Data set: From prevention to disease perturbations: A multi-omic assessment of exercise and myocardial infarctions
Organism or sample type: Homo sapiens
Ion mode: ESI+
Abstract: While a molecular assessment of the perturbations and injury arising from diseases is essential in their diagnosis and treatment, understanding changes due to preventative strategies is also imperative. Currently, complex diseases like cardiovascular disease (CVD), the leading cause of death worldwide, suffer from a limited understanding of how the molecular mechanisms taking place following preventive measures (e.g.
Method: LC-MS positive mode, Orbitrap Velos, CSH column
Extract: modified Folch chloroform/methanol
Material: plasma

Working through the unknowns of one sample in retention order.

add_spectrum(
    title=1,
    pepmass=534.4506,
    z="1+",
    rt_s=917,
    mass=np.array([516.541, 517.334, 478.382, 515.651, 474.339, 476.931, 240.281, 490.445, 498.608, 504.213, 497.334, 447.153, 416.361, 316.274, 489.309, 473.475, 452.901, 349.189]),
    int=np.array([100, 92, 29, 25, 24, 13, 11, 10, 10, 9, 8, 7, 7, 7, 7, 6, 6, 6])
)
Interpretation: Best ion formula, uncertain: C33H60NO4+. A better scan would help confirm this. Some main peaks are unassigned, so the spectrum may be mixed.

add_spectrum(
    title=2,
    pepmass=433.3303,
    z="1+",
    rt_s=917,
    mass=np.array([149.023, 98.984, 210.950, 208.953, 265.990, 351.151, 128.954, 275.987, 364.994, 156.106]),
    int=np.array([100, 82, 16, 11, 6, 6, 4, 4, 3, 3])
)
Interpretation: Best ion formula, uncertain: C27H45O4+. Some main peaks are unassigned, so the spectrum may be mixed.

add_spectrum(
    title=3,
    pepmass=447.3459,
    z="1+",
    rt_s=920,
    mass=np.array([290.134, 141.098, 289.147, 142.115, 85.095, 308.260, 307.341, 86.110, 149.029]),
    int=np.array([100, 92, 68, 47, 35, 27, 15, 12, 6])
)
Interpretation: Best ion formula, uncertain: C28H47O4+. A better scan would help confirm this. Some main peaks are unassigned, so the spectrum may be mixed.

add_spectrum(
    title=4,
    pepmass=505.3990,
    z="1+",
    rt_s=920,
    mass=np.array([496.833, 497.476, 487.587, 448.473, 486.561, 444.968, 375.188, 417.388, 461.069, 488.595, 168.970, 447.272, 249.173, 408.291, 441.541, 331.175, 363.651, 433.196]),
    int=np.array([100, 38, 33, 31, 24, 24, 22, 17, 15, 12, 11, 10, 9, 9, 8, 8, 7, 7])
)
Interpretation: Likely siloxane background ion. A better scan would help confirm this.

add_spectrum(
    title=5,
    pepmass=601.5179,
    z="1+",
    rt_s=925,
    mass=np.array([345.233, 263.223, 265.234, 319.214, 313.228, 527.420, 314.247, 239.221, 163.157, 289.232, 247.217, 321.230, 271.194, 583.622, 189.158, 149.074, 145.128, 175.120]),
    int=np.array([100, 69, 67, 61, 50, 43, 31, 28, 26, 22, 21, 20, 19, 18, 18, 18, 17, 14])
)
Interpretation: The ion is C39H69O4+. A better scan would help confirm this. Some main peaks are unassigned, so the spectrum may be mixed.

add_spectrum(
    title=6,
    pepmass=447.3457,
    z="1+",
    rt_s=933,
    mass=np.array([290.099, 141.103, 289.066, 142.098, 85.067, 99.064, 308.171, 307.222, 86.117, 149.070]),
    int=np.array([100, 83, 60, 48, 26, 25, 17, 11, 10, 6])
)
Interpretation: Best ion formula, uncertain: C28H47O4+. A better scan would help confirm this. Some main peaks are unassigned, so the spectrum may be mixed.

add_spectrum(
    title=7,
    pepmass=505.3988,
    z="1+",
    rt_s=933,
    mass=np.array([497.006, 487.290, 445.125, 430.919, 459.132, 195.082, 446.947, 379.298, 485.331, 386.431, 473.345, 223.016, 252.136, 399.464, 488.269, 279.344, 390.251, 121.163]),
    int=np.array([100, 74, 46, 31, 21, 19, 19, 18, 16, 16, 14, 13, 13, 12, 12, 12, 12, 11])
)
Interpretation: Likely siloxane background ion. A better scan would help confirm this.

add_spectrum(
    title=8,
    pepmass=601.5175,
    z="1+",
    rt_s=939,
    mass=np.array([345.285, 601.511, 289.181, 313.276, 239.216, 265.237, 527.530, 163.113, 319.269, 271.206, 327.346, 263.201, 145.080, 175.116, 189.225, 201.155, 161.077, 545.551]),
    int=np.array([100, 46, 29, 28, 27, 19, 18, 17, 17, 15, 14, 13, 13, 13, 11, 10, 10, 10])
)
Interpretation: The ion is C39H69O4+. A better scan would help confirm this. Some main peaks are unassigned, so the spectrum may be mixed.

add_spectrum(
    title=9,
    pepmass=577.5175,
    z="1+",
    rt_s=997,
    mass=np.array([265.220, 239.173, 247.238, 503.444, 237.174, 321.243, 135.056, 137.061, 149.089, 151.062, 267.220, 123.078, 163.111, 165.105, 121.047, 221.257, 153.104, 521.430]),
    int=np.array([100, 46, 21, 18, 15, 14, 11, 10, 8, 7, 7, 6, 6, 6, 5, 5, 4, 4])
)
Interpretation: Best ion formula, uncertain: C37H69O4+. A better scan would help confirm this. Some main peaks are unassigned, so the spectrum may be mixed.

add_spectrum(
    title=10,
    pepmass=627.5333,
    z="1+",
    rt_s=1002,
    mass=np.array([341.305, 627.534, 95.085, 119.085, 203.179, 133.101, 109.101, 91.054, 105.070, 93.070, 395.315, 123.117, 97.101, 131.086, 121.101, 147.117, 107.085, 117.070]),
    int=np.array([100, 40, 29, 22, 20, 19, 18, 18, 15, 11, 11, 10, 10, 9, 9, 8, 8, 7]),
    assignment=["C21H41O3+", "C41H71O4+ precursor", "C7H11+", "C9H11+", "C15H23+", "C10H13+", "C8H13+", "C7H7+", "C8H9+", "C7H9+", "C24H43O4+", "C9H15+", "C7H13+", "C10H11+", "C9H13+", "C11H15+", "C8H11+", "C9H9+"]
)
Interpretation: Best ion formula, uncertain: C41H71O4+.

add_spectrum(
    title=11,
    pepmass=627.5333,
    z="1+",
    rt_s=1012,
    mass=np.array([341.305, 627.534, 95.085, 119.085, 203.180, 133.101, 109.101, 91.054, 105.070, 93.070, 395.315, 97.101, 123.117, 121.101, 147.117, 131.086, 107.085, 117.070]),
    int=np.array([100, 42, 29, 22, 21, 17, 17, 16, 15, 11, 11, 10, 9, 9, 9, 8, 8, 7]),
    assignment=["C21H41O3+", "C41H71O4+ precursor", "C7H11+", "C9H11+", "C15H23+", "C10H13+", "C8H13+", "C7H7+", "C8H9+", "C7H9+", "C24H43O4+", "C7H13+", "C9H15+", "C9H13+", "C11H15+", "C10H11+", "C8H11+", "C9H9+"]
)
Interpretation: Best ion formula, uncertain: C41H71O4+.

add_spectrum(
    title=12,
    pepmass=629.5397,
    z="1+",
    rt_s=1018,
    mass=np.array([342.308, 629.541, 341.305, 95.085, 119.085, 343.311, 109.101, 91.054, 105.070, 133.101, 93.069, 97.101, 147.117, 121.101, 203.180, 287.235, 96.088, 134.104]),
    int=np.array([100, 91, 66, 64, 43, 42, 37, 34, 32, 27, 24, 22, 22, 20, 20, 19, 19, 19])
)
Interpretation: Best ion formula, uncertain: C41H71O4+. What was isolated is the M+2 isotope of that ion.

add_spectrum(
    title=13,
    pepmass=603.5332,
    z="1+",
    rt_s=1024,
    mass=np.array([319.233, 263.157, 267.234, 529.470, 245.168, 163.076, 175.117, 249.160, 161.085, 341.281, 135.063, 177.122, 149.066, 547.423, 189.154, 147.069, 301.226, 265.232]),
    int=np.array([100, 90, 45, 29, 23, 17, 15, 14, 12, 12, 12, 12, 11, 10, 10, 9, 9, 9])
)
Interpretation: Best ion formula, uncertain: C39H71O4+. Some main peaks are unassigned, so the spectrum may be mixed.

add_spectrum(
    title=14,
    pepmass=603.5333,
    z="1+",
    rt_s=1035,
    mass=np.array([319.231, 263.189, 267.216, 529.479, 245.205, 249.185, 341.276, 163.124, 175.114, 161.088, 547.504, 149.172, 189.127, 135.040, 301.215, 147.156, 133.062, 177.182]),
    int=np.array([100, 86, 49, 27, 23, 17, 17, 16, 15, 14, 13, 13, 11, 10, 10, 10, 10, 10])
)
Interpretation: Best ion formula, uncertain: C39H71O4+. Some main peaks are unassigned, so the spectrum may be mixed.

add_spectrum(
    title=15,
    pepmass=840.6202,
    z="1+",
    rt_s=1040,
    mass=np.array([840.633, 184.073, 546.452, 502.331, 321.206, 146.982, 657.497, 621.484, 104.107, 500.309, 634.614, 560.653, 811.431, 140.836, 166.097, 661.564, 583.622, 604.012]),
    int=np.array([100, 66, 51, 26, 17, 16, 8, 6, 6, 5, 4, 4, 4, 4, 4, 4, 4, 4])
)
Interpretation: Fragments with one fitting formula: 166.097 C8H12N3O+, 104.107 C5H14NO+. No formula scored well. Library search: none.

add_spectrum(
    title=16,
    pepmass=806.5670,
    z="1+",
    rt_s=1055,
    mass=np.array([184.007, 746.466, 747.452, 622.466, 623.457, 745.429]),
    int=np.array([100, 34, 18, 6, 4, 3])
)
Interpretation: Best ion formula, uncertain: C46H81NO8P+.

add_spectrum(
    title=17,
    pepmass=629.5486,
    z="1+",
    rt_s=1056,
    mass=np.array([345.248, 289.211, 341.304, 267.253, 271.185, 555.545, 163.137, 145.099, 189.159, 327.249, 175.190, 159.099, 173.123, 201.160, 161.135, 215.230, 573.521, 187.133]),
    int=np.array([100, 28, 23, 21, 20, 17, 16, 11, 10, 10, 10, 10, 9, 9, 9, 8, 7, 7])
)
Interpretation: Best ion formula, uncertain: C41H73O4+. Some main peaks are unassigned, so the spectrum may be mixed.

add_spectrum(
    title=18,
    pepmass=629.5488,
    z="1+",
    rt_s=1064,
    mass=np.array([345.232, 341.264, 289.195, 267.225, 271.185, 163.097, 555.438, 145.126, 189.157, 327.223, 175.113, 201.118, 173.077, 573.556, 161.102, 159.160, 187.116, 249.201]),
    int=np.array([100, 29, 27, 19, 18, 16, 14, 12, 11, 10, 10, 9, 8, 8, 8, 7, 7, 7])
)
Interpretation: Best ion formula, uncertain: C41H73O4+. Some main peaks are unassigned, so the spectrum may be mixed.

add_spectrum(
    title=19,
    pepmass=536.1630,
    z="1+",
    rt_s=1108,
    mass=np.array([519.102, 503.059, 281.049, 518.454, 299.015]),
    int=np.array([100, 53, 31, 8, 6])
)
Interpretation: Likely siloxane background ion. A better scan would help confirm this.

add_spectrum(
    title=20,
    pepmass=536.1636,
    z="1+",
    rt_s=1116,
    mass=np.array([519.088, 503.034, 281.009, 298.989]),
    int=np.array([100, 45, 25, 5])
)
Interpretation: Likely siloxane background ion. A better scan would help confirm this.

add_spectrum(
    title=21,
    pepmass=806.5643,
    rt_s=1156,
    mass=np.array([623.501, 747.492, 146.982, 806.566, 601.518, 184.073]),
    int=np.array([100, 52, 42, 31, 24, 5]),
    assignment=["", "C41H73NaO8P+ loss of C3H9N", "C2H5NaO4P+", "C44H82NNaO8P+ precursor", "", ""]
)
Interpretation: Probably PC 36:3, C44H82NO8P, as [M+Na]+.

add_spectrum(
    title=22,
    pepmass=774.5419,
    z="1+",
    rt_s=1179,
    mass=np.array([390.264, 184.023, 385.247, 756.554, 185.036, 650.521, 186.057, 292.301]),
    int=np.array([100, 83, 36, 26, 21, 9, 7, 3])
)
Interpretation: A weak lead: PE 40:6, C45H78NO8P, [M+H-H2O]+.

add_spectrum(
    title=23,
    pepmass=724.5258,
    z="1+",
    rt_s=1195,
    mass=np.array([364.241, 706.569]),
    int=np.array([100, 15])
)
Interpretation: Best ion formula, uncertain: C41H75NO7P+. Class: Glycerophospholipids. A better scan would help confirm this.

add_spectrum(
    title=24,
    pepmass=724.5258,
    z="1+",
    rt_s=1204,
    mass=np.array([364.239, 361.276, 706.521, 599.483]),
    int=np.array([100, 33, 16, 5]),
    assignment=["", "C26H35N+•", "", ""]
)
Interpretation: Best ion formula, uncertain: C41H75NO7P+. Class: Glycerophospholipids.

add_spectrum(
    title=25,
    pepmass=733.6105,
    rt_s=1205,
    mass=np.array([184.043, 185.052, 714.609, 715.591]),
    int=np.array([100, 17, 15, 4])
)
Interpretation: Ranked ion formulas (unconfirmed): C42H86O7P+ (73% of fragment height). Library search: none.
